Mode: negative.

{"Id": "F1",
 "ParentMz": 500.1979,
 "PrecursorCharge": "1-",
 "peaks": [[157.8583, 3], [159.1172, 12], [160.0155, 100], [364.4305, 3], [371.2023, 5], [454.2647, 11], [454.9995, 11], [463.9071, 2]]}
Tentative formulas, best first: C32H26N3O3- 0.32. Retention 1250 s. Energy setting: 35.

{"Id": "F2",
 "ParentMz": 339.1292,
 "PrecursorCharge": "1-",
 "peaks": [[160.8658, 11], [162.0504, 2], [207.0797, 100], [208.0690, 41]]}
Tentative composition C13H23O10-. A better scan would help confirm this. Much of the strong signal is not assigned to this ion. Retention 1255 s. Energy setting: 35.

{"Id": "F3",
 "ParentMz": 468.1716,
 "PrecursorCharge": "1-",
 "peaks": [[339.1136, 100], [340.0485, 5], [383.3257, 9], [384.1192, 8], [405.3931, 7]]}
No annotation. Retention 1259 s. Energy setting: 35.

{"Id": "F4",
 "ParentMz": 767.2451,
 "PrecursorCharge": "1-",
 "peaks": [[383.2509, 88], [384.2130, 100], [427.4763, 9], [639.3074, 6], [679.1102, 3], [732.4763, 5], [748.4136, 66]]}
Tentative composition C28H47O24-. A better scan would help confirm this. Much of the strong signal is not assigned to this ion. Retention 1259 s. Energy setting: 35.

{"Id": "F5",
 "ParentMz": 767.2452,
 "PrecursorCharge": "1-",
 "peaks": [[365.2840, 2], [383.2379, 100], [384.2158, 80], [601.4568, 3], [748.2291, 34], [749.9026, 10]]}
Tentative composition C28H47O24-. A better scan would help confirm this. Retention 1262 s. Energy setting: 35.
Peak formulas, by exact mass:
m/z 384.2158 C20H32O7-•
m/z 748.2291 C28H44O23-•

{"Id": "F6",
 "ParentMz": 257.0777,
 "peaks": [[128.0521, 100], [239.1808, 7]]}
Tentative composition C10H13N2O6-. A better scan would help confirm this. Much of the strong signal is not assigned to this ion. Retention 1264 s. Energy setting: 35.

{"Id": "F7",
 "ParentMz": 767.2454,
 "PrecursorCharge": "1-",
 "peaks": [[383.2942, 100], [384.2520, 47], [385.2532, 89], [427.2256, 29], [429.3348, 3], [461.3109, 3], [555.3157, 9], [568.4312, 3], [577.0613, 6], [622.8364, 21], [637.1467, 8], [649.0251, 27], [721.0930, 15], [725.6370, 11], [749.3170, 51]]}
Tentative composition C28H47O24-. A better scan would help confirm this. Retention 1265 s. Energy setting: 35.

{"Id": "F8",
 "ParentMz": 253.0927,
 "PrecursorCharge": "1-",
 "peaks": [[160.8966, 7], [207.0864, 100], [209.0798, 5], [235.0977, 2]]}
Tentative composition C9H17O8-. Retention 1272 s. Energy setting: 35.

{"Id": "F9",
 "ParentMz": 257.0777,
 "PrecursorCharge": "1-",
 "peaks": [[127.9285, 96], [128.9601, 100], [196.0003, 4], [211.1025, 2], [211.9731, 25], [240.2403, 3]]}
Tentative composition C10H13N2O6-. A better scan would help confirm this. Much of the strong signal is not assigned to this ion. Retention 1277 s. Energy setting: 35.

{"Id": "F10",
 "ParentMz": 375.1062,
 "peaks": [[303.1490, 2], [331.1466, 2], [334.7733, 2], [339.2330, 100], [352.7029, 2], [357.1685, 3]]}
Tentative composition C13H24ClO10-. This ion alone may not settle the call. Much of the strong signal is not assigned to this ion. Retention 1279 s. Energy setting: 35.

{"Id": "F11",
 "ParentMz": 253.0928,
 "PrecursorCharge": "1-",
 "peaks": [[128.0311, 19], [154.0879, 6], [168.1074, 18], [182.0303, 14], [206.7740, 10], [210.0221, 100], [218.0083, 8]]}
Tentative composition C9H17O8-. Much of the strong signal is not assigned to this ion. Retention 1280 s. Energy setting: 35.

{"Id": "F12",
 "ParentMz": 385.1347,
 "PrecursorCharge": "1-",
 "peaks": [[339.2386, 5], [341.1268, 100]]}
The ion is C14H25O12-. This ion alone may not settle the call. Much of the strong signal is not assigned to this ion. Retention 1282 s. Energy setting: 35.

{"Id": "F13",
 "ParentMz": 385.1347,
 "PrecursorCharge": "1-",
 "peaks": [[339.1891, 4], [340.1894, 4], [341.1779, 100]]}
The ion is C14H25O12-. This ion alone may not settle the call. Much of the strong signal is not assigned to this ion. Retention 1286 s. Energy setting: 35.

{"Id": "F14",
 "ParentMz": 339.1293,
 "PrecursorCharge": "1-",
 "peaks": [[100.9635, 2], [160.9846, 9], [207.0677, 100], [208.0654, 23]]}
The ion is C13H23O10-. A better scan would help confirm this. Retention 1288 s. Energy setting: 35.

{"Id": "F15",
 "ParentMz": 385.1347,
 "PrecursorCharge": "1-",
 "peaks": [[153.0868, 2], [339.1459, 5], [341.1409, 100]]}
The ion is C14H25O12-. This ion alone may not settle the call. Retention 1288 s. Energy setting: 35.

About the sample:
Listed for the study as a whole: Petroselinum crispum, blank sample
Acquired on: LTQ-FT (Thermo Fisher Scientific)
This injection: treatment: cultivation shelf grown; tissue: root; organism: Petroselinum crispum
Project: LC-MS analysis of parsley
